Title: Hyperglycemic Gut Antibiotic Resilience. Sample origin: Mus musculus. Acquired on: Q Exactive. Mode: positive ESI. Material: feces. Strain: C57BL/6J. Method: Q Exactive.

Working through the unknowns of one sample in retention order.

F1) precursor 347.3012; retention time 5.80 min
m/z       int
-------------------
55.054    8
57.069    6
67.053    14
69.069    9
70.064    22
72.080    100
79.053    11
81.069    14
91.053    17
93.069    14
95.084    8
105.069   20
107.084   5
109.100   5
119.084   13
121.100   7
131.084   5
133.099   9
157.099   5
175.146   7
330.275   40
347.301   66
Precursor loses NH3 to 330.275. By mass alone: 57.069 C4H9+, 55.054 C4H7+.

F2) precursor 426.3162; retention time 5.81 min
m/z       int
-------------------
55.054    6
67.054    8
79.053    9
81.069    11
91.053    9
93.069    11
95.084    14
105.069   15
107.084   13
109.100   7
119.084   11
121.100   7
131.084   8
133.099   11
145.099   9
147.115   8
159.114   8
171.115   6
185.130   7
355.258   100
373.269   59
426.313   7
By mass alone: 67.054 C5H7+, 55.054 C4H7+.

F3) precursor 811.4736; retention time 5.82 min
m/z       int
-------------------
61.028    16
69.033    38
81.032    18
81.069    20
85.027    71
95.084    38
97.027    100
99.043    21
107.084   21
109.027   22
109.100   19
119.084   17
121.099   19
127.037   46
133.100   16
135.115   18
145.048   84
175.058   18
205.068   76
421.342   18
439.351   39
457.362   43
By mass alone: 61.028 C2H5O2+.
